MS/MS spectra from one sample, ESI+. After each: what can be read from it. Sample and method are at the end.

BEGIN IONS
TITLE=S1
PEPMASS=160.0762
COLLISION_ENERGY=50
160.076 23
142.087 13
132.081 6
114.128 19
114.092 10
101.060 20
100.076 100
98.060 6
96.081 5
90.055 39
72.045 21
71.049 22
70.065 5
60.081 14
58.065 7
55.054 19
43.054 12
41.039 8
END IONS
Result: Composition C10H10NO+; not identified further. A better scan would help confirm this.

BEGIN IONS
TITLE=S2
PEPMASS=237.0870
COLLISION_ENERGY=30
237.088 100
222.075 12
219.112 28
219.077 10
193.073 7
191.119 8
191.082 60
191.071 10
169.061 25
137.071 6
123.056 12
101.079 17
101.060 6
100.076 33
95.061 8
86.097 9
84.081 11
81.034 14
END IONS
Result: Ion C11H13N2O4+, likely [M+H]+ of C11H12N2O4; structure open. (p = 0.71).
Assigned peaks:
  81.034 = C5H5O+
  84.081 = C5H10N+
  95.061 = C5H7N2+
  100.076 = C5H10NO+
  101.060 = C5H9O2+
  123.056 = C6H7N2O+
  137.071 = C7H9N2O+
  169.061 = C7H9N2O3+ loss of C4H4O
  191.082 = C10H11N2O2+ loss of CH2O2
  219.077 = C11H11N2O3+ loss of H2O
  237.088 = C11H13N2O4+ precursor

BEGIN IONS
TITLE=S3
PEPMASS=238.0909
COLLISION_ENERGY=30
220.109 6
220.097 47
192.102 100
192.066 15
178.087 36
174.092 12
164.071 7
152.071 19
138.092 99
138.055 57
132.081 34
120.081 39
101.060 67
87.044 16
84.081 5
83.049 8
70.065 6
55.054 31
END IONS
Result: Ion C11H13N2O4+, likely [M+H]+ of C11H12N2O4; structure open. The selected precursor is its M+1 isotope peak. (p = 0.72).

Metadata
Mass spectrometer: Thermo Orbitrap Exploris 480
Clinical group: healthy control
Extract: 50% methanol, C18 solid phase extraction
Material: feces
Run details: sample source: Fecal sample; condition: Control; chromatography: Reversed phase; CORTECS UPLC T3 (50 x 2.1mm, 1.6um)
Data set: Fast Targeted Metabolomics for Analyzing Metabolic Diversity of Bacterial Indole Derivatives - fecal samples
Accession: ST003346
